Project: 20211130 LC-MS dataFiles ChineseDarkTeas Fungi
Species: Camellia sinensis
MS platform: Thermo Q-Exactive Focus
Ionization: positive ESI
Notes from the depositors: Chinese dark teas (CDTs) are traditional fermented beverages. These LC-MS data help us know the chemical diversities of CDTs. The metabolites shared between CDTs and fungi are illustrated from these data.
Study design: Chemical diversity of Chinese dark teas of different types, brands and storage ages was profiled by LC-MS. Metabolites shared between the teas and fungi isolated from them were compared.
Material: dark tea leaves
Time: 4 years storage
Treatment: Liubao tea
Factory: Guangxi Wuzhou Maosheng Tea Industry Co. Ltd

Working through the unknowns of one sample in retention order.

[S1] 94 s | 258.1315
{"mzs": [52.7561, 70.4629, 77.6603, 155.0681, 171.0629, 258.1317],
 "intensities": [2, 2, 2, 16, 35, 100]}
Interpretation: Best ion formula, uncertain: C10H21NNaO5+.
Peak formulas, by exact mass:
- 155.0681: C6H12NaO3+
- 171.0629: C6H12NaO4+ loss of C4H9NO
- 258.1317: C10H21NNaO5+ (precursor)

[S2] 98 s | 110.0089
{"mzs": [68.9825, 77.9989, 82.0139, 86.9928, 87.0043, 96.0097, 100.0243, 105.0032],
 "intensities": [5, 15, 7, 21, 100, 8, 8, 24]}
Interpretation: Likely magnesium adduct ion: MgC3H4NO2+.

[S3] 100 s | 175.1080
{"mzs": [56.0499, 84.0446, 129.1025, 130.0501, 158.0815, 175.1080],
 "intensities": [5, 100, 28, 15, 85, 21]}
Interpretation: Likely Theanine, CCNC(=O)CCC(N)C(=O)O (C7H14N2O3, [M+H]+). Likely class: Carboxylic acids and derivatives.
Peak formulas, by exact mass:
- 56.0499: C3H6N+
- 84.0446: C4H6NO+ loss of C3H9NO2
- 129.1025: C6H13N2O+ loss of CH2O2
- 130.0501: C5H8NO3+ loss of C2H7N
- 158.0815: C7H12NO3+ loss of NH3
- 175.1080: C7H15N2O3+ (precursor)
Possible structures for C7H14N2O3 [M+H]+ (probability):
- Theanine, CCNC(=O)CCC(N)C(=O)O, p=0.88
- something else, p=0.12

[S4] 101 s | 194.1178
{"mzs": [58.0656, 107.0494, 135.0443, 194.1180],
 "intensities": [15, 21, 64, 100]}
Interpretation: Tentatively (4-carboxyphenyl)methyl-trimethylazanium, C[N+](C)(C)Cc1ccc(C(=O)O)cc1 or a related isomer (C11H16NO2, [M]+).
Peak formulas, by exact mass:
- 58.0656: C3H8N+
- 107.0494: C7H7O+ loss of C4H9NO
- 135.0443: C8H7O2+ loss of C3H9N
- 194.1180: C11H16NO2+ (precursor)
Possible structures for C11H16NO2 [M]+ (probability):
- (4-carboxyphenyl)methyl-trimethylazanium, C[N+](C)(C)Cc1ccc(C(=O)O)cc1, p=0.35
- (3-carboxyphenyl)methyl-trimethylazanium, C[N+](C)(C)Cc1cccc(C(=O)O)c1, p=0.06
- something else, p=0.59

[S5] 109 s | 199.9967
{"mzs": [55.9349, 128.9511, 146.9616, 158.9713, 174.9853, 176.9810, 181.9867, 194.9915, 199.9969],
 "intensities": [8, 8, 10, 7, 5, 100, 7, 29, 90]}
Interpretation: Likely inorganic or metal-containing ion.

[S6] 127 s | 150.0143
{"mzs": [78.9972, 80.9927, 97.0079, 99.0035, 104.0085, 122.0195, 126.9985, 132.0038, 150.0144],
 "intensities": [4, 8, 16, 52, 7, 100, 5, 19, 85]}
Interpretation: Mass differences fit H2O to 132.0038, CO to 122.0195. No formula scored well. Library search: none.

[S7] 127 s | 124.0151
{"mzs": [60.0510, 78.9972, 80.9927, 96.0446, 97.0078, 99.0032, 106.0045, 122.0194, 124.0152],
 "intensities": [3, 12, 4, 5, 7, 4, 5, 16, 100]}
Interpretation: Mass differences fit H2O to 106.0045. No formula scored well. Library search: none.

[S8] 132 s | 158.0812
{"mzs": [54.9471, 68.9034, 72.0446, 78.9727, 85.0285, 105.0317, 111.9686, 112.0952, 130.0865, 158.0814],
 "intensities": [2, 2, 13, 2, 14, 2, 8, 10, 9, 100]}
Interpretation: Ion formula C7H12NO3+; adduct and structure open. This scan alone may not settle the call.
Peak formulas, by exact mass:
- 72.0446: C3H6NO+ loss of C4H6O2
- 85.0285: C4H5O2+ loss of C3H7NO
- 130.0865: C6H12NO2+ loss of CO
- 158.0814: C7H12NO3+ (precursor)
